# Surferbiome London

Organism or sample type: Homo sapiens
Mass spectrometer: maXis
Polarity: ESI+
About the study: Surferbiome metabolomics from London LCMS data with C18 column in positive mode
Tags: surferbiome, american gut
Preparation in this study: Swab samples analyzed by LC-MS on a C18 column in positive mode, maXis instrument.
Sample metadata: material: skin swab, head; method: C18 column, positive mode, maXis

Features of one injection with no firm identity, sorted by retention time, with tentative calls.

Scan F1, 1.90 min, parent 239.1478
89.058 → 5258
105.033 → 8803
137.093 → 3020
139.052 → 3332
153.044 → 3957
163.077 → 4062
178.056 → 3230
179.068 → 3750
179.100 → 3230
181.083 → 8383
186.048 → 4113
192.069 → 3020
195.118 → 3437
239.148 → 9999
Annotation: Ion formula probably C10H23O6+. The call may need more than this one scan. Some main peaks are unassigned, so the spectrum may be mixed.

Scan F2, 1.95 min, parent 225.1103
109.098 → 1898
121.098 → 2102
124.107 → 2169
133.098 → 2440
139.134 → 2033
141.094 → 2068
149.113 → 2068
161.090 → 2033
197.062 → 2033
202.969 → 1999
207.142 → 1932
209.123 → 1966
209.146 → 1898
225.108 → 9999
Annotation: Ion formula probably C10H18NaO4+.

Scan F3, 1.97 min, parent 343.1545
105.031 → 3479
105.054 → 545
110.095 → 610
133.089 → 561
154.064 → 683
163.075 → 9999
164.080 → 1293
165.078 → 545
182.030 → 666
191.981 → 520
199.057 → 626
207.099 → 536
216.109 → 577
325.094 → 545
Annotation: Likely Di(propylene glycol) dibenzoate, CC(COCC(C)OC(=O)c1ccccc1)OC(=O)c1ccccc1 or a close isomer (C20H22O5, [M+H]+). Confidence 0.75.
Peak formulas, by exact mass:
- 105.054 = C4H9O3+
- 163.075 = C10H11O2+
Possible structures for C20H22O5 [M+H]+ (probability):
- Di(propylene glycol) dibenzoate, CC(COCC(C)OC(=O)c1ccccc1)OC(=O)c1ccccc1 0.43
- 2-(2-benzoyloxypropoxy)propyl benzoate, CC(COC(=O)c1ccccc1)OCC(C)OC(=O)c1ccccc1 0.08
- 3-(3-benzoyloxypropoxy)propyl benzoate, O=C(OCCCOCCCOC(=O)c1ccccc1)c1ccccc1 0.05
- something else 0.44
